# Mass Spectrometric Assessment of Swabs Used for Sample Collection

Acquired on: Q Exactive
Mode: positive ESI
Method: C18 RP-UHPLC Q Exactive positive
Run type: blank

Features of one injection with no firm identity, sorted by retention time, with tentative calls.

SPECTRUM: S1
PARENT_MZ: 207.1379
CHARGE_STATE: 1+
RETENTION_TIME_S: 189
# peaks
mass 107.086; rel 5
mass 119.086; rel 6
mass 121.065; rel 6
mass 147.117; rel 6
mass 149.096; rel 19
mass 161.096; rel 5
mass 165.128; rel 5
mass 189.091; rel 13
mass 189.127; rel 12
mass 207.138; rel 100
Likely formula C13H18O2 ([M+H]+, ion C13H19O2+). (p = 0.78).
Assigned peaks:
  107.086 C8H11+
  119.086 C9H11+ (loss of C4H8O2)
  121.065 C8H9O+ (loss of C5H10O)
  147.117 C11H15+ (loss of C2H4O2)
  149.096 C10H13O+ (loss of C3H6O)
  161.096 C11H13O+ (loss of C2H6O)
  165.128 C11H17O+ (loss of C2H2O)
  189.127 C13H17O+ (loss of H2O)
  207.138 C13H19O2+ precursor
Structure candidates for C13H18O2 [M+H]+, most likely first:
  4-Oxo-b-ionone, CC(=O)C=CC1=C(C)C(=O)CCC1(C)C, p=7%
  CC1=CCC2(O1)C(C)=CC(=O)CC2(C)C, p=6%
  3,5,5-trimethyl-4-[(E)-3-oxobut-1-enyl]cyclohex-3-en-1-one, CC(=O)C=CC1=C(C)CC(=O)CC1(C)C, p=5%
  something else, p=82%

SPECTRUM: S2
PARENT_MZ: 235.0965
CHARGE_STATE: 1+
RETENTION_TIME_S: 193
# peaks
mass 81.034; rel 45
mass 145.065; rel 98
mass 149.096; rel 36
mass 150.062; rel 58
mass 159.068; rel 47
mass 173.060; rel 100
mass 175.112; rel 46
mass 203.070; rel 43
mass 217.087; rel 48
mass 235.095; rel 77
Neutral losses: H2O to 217.087, CH4O to 203.070, C3H2O3 to 149.096. Low-mass fragments fit 149.096 C10H13O+, 81.034 C5H5O+.

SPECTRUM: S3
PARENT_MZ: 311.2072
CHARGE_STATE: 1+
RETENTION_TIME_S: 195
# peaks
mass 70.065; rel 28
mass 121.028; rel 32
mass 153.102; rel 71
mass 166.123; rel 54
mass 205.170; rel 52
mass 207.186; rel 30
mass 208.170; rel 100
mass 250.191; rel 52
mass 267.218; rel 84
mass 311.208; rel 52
Neutral losses: CO2 to 267.218. Candidate ion formulas, none certain: C15H27N4O3+ 0.73. Assuming C15H27N4O3+: fragments: 267.218 C14H27N4O+, 250.191 C14H24N3O+, 208.170 C13H22NO+, 207.186 C13H23N2+, 205.170 C13H21N2+, 166.123 C10H16NO+, 153.102 C8H13N2O+, 121.028 C7H5O2+, 70.065 C4H8N+.

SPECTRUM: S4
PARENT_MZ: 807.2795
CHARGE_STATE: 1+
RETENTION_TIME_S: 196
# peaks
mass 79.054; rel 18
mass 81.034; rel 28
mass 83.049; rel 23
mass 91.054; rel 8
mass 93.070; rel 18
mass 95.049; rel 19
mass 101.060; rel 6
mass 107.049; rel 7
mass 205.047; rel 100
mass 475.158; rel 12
Low-mass fragments fit 107.049 C7H7O+, 101.060 C5H9O2+, 95.049 C6H7O+, 93.070 C7H9+, 91.054 C7H7+, 83.049 C5H7O+, 81.034 C5H5O+, 79.054 C6H7+.

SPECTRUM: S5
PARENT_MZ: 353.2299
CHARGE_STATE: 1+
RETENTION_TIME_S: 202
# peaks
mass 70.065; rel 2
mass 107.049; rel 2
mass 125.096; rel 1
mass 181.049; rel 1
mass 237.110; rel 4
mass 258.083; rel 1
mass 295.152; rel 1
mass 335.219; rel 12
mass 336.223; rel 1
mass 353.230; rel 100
Neutral losses: H2O to 335.219. Low-mass fragments fit 125.096 C8H13O+, 107.049 C7H7O+, 70.065 C4H8N+.

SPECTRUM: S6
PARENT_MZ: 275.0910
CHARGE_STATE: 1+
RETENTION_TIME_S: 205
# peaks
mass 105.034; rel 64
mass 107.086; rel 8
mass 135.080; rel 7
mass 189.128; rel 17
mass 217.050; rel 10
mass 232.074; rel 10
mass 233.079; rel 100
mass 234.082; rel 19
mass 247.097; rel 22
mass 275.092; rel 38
The ion is C15H15O5+. A better scan would help confirm this.

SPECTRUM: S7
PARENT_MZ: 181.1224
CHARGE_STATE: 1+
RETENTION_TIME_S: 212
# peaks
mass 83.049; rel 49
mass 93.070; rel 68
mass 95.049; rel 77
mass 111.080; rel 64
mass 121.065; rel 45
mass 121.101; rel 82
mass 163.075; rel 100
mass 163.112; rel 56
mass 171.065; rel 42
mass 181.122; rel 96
The ion is C11H17O2+. (p = 0.99).
Assigned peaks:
  83.049 C5H7O+ (loss of C6H10O)
  93.070 C7H9+ (loss of C4H8O2)
  95.049 C6H7O+ (loss of C5H10O)
  111.080 C7H11O+ (loss of C4H6O)
  121.065 C8H9O+ (loss of C3H8O)
  121.101 C9H13+ (loss of C2H4O2)
  163.112 C11H15O+ (loss of H2O)
  181.122 C11H17O2+ precursor

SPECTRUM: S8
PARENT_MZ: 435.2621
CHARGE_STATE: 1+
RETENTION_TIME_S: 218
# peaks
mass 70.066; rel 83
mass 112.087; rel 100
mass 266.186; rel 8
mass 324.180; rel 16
Low-mass fragments fit 112.087 C5H10N3+, 70.066 C4H8N+. Possible markers: 70.066 (proline immonium).
